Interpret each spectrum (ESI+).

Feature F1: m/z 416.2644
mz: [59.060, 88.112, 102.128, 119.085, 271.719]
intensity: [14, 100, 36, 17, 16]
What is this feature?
Small ions: 119.085 C9H11+, 102.128 C6H16N+, 88.112 C5H14N+, 59.060 C2H7N2+. No confident formula. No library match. The spectrum may be mixed. It comes off at 19.8 min. Collision energy 30.

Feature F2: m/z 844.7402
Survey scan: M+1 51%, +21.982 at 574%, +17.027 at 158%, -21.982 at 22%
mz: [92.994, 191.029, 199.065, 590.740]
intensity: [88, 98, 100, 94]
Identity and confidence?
Ion formula C53H98NO6+; adduct and structure open. This scan alone may not settle the call. Some main peaks are unassigned, so the spectrum may be mixed. It comes off at 20.1 min. Collision energy 30.

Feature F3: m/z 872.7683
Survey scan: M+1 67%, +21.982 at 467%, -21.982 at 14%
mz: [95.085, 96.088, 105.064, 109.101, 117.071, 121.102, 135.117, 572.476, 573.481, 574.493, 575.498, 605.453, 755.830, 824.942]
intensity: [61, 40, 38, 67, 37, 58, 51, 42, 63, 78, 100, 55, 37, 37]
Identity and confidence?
Ion formula C55H102NO6+; adduct and structure open. This scan alone may not settle the call. It comes off at 20.4 min. Collision energy 30.

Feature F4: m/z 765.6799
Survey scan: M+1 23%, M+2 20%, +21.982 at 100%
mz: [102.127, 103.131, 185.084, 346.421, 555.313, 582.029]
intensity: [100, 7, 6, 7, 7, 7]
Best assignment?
Best ion formula, uncertain: C47H90NO6+. Likely class: Glycerolipids. The selected precursor is its M+1 isotope peak. Confidence 0.89. It comes off at 19.5 min. Collision energy 30.

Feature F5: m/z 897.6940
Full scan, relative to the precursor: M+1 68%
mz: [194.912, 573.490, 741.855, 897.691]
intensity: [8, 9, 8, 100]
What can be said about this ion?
Ion formula C57H94NaO6+; adduct and structure open. This ion alone may not settle the call. It comes off at 20.1 min. Collision energy 30.

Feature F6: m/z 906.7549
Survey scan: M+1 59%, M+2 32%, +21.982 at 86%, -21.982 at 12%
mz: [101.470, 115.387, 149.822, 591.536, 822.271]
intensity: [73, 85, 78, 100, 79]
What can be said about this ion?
Ion formula C58H100NO6+; adduct and structure open. This scan alone may not settle the call. Some main peaks are unassigned, so the spectrum may be mixed. It comes off at 19.9 min. Collision energy 30.

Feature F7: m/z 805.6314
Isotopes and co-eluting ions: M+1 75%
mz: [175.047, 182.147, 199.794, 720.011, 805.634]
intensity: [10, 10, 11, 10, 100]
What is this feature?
Ion formula C50H86NaO6+; adduct and structure open. This ion alone may not settle the call. It comes off at 19.7 min. Collision energy 30.

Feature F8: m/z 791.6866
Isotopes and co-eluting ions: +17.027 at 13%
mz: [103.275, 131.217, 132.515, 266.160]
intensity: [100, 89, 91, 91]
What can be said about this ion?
Best ion formula, uncertain: C48H91N2O6+. This ion alone may not settle the call. Some main peaks are unassigned, so the spectrum may be mixed. It comes off at 19.9 min. Collision energy 30.

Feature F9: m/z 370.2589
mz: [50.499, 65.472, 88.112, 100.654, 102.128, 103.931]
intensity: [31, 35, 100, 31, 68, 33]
label: [null, null, "C5H14N+", null, "C6H16N+", null]
Which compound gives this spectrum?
Best ion formula, uncertain: C20H36NO5+. This ion alone may not settle the call. Confidence 0.71. The spectrum may be mixed. It comes off at 19.9 min. Collision energy 30.

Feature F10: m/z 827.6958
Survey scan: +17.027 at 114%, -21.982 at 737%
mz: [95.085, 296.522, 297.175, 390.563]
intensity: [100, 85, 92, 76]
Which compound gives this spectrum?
Best ion formula, uncertain: C52H92NO6+. The selected precursor is its M+1 isotope peak. It comes off at 20.0 min. Collision energy 30.

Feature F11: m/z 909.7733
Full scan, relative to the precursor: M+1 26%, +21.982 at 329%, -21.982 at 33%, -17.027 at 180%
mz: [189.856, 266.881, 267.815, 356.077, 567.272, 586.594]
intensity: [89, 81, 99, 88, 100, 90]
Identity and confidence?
Ion formula C58H102NO6+; adduct and structure open. The selected precursor is its M+1 isotope peak. It comes off at 20.2 min. Collision energy 30.

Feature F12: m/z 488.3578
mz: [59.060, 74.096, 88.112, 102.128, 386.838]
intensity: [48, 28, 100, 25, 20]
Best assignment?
Small ions: 102.128 C6H16N+, 88.112 C5H14N+, 74.096 C4H12N+, 59.060 C2H7N2+. No confident formula. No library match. The spectrum may be mixed. It comes off at 19.4 min. Collision energy 30.

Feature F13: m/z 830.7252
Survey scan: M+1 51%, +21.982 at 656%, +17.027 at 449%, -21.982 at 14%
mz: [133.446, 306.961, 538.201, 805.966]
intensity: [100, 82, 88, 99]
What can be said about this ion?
Best ion formula, uncertain: C52H96NO6+. This scan alone may not settle the call. Some main peaks are unassigned, so the spectrum may be mixed. It comes off at 19.9 min. Collision energy 30.

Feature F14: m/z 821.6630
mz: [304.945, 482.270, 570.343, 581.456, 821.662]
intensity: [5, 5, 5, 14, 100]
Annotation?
Ion formula C51H90NaO6+; adduct and structure open. This ion alone may not settle the call. The spectrum may be mixed. It comes off at 20.2 min. Collision energy 30.

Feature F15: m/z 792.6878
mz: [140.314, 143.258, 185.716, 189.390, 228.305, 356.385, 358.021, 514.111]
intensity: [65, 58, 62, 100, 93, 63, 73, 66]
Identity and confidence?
Best ion formula, uncertain: C49H92NO6+. The selected precursor is its M+2 isotope peak. The spectrum may be mixed. It comes off at 19.9 min. Collision energy 30.

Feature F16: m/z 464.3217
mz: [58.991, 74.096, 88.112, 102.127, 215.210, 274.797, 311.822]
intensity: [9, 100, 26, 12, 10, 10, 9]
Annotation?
Small ions: 102.127 C6H16N+, 88.112 C5H14N+, 74.096 C4H12N+. Candidate ion formulas, none certain: C23H46NO8+, score 0.49. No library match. The spectrum may be mixed. It comes off at 19.8 min. Collision energy 30.

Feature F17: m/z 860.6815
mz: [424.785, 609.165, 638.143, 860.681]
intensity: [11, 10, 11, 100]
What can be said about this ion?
Best ion formula, uncertain: C54H92NaO6+. The selected precursor is its M+1 isotope peak. The spectrum may be mixed. It comes off at 20.2 min. Collision energy 30.

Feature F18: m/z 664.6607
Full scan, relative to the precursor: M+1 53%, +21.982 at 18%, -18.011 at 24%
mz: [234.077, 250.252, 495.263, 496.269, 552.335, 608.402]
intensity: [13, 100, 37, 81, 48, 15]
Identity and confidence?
Likely formula C43H85NO3 ([M+H]+, ion C43H86NO3+). Some main peaks are unassigned, so the spectrum may be mixed. It comes off at 19.4 min. Collision energy 30.

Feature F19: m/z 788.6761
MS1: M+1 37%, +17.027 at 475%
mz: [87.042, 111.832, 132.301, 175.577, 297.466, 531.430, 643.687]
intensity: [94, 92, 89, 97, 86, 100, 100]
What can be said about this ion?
Ion formula C49H90NO6+; adduct and structure open. This scan alone may not settle the call. Some main peaks are unassigned, so the spectrum may be mixed. It comes off at 20.0 min. Collision energy 30.

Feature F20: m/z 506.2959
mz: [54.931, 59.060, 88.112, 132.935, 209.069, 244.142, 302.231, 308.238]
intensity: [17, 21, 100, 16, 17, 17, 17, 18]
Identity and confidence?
Small ions: 88.112 C5H14N+, 59.060 C2H7N2+. No confident formula. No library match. The spectrum may be mixed. It comes off at 19.5 min. Collision energy 30.

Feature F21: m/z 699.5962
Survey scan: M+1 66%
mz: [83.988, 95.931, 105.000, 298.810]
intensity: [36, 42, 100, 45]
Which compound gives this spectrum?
Likely inorganic or metal-containing ion. Confidence 0.65. It comes off at 19.5 min. Collision energy 30.

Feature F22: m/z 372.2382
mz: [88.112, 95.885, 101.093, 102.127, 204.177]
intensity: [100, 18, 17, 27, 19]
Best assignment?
Small ions: 102.127 C6H16N+, 88.112 C5H14N+. No confident formula. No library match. The spectrum may be mixed. It comes off at 19.9 min. Collision energy 30.

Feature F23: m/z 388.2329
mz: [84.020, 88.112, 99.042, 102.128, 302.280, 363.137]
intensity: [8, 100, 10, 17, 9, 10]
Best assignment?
Small ions: 102.128 C6H16N+, 88.112 C5H14N+. No confident formula. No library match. The spectrum may be mixed. It comes off at 19.8 min. Collision energy 30.

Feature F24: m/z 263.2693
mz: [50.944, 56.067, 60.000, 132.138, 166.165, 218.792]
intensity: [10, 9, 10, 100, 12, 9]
label: [null, null, null, "C7H18NO+", null, null]
Annotation?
Best ion formula, uncertain: C14H35N2O2+. This scan alone may not settle the call. Confidence 0.73. It comes off at 19.9 min. Collision energy 30.

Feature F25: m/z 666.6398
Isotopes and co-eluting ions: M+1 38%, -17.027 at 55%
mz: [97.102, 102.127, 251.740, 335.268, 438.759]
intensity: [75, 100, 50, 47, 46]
label: ["C7H13+", null, null, null, null]
What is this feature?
Best ion formula, uncertain: C42H84NO4+. Confidence 0.62. It comes off at 20.2 min. Collision energy 30.

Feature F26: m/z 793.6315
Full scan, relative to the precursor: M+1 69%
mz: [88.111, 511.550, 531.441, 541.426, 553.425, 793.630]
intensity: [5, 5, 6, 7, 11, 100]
label: [null, null, "C34H59O4+", null, "C36H57O4+", "precursor"]
Which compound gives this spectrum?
Best ion formula, uncertain: C49H86NaO6+. It comes off at 19.8 min. Collision energy 30.

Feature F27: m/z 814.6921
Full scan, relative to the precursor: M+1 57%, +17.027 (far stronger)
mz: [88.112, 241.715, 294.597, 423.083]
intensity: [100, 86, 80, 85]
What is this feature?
Best ion formula, uncertain: C51H92NO6+. This scan alone may not settle the call. It comes off at 20.2 min. Collision energy 30.

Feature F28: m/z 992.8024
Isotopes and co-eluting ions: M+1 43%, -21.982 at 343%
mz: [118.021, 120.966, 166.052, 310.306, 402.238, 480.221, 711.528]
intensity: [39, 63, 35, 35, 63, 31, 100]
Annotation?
Best ion formula, uncertain: C59H111NO8P+. This ion alone may not settle the call. It comes off at 19.8 min. Collision energy 30.

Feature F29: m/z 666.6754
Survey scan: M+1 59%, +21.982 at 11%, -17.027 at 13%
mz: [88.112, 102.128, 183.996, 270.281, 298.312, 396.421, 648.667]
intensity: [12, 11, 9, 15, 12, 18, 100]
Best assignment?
Ion formula C43H88NO3+; adduct and structure open. It comes off at 19.8 min. Collision energy 30.

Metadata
Species: Caenorhabditis elegans
Acquired on: Thermo Orbitrap ID-X Tribrid
Material: whole worms (day 1 adults)
Time: day 1 adult
Medium: NGM plates with OP50, 51 mM NaCl
Genotype: osm-8(dr170) mutant
Method: positive mode lipidomics, C18
This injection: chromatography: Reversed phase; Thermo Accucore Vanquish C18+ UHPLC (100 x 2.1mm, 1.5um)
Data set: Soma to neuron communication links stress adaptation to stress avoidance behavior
